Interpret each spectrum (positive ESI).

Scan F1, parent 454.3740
85.101:16[C6H13+] 87.044:4 89.060:100[C4H9O2+] 117.091:2 133.086:60[C6H13O3+] 155.179:3 177.112:18[C8H17O4+] 195.122:3 221.138:2 239.149:3 243.232:3 283.175:29[C12H27O7+] 437.348:17[C23H49O7+] 447.346:4
Annotation: Tentatively CCCCCCCCCCCOCCOCCOCCOCCOCCOCCO or a related isomer (C23H48O7, [M+NH4]+). Likely class: Organooxygen compounds. Observed at 6.1 min.
Chance of each structure for C23H48O7 [M+NH4]+: CCCCCCCCCCCOCCOCCOCCOCCOCCOCCO (0.66); not listed (0.34)

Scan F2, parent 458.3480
85.101:28[C6H13+] 87.044:3 89.060:74 93.070:11[C7H9+] 115.075:3 121.065:76[C8H9O+] 133.086:58 147.081:11[C10H11O+] 149.096:2 165.091:51[C10H13O2+] 177.112:9 209.117:19[C12H17O3+] 247.205:15[C17H27O+] 253.147:3 291.231:23 315.180:100[C16H27O6+] 408.270:3 441.320:20[C25H45O6+]
Annotation: Tentatively CCCCCCCCCc1ccc(OCCOCCOCCOCCOCCO)cc1 or a related isomer (C25H44O6, [M+NH4]+). Likely class: Benzene and substituted derivatives. Observed at 6.1 min.
Chance of each structure for C25H44O6 [M+NH4]+: CCCCCCC(C)(C)c1ccc(OCCOCCOCCOCCOCCO)cc1 (0.28); CCCCCCCCCc1ccc(OCCOCCOCCOCCOCCO)cc1 (0.14); not listed (0.58)

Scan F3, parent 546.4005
85.101:25[C6H13+] 87.044:7[C4H7O2+] 89.060:100 121.065:27[C8H9O+] 133.086:81 147.080:7[C10H11O+] 149.096:5[C10H13O+] 165.091:22[C10H13O2+] 177.112:20 177.126:5 189.924:5 209.117:9[C12H17O3+] 247.205:26[C17H27O+] 291.231:43[C19H31O2+] 335.256:16 350.092:5 403.234:29[C20H35O8+] 529.371:23[C29H53O8+]
Annotation: Tentatively CCCCCCCCCc1ccc(OCCOCCOCCOCCOCCOCCOCCO)cc1 or a related isomer (C29H52O8, [M+NH4]+). Likely class: Benzene and substituted derivatives. Observed at 6.1 min.
Chance of each structure for C29H52O8 [M+NH4]+: CCCCCCCCCc1ccc(OCCOCCOCCOCCOCCOCCOCCO)cc1 (0.22); CCCCCCC(C)(C)c1ccc(OCCOCCOCCOCCOCCOCCOCCO)cc1 (0.18); not listed (0.60)

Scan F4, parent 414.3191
81.070:2 85.101:19[C6H13+] 89.060:51 93.070:10[C7H9+] 121.065:65[C8H9O+] 133.086:22 147.081:7[C10H11O+] 165.091:41[C10H13O2+] 177.113:3 183.101:5[C10H15O3+] 209.117:10[C12H17O3+] 247.207:3 271.154:100[C14H23O5+] 291.231:3 333.280:8[C22H37O2+] 351.287:2 397.297:9[C23H41O5+]
Annotation: C23H44NO5+; most likely C23H40O5 as [M+NH4]+. No structure assigned. Observed at 6.1 min.
Chance of each structure for C23H40O5 [M+NH4]+: CCCCCCC(C)(C)c1ccc(OCCOCCOCCOCCO)cc1 (0.30); not listed (0.70)

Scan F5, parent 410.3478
85.101:16[C6H13+] 87.044:4[C4H7O2+] 89.060:100 117.091:4[C6H13O2+] 133.086:67 151.096:5[C6H15O4+] 177.112:13 195.122:5[C8H19O5+] 239.149:43[C10H23O6+] 243.232:2 393.321:25[C21H45O6+]
Annotation: Tentatively 2-[2-[2-[2-(2-undecoxyethoxy)ethoxy]ethoxy]ethoxy]ethanol, CCCCCCCCCCCOCCOCCOCCOCCOCCO or a related isomer (C21H44O6, [M+NH4]+). Likely class: Organooxygen compounds. Observed at 6.1 min.
Chance of each structure for C21H44O6 [M+NH4]+: 2-[2-[2-[2-(2-undecoxyethoxy)ethoxy]ethoxy]ethoxy]ethanol, CCCCCCCCCCCOCCOCCOCCOCCOCCO (0.66); CC(C)CCCCCCCCOCCOCCOCCOCCOCCO (0.05); not listed (0.29)

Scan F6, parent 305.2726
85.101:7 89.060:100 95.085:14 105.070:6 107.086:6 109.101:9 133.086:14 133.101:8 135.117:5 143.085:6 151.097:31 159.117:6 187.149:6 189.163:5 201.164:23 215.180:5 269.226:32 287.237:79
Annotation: No formula scored well. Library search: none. Observed at 6.1 min.

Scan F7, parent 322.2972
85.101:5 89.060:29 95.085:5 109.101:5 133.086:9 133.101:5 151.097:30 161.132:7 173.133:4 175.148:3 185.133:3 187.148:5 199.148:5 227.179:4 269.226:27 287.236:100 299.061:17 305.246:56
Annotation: No formula scored well. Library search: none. Observed at 6.1 min.

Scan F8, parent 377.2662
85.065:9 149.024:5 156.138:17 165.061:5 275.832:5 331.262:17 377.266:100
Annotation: Tentative composition C21H38NaO4+. Observed at 6.1 min.

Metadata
Acquired on: Q Exactive
Run type: blank
Project: Coral reef DOM - REACTOME Hawaii 2017
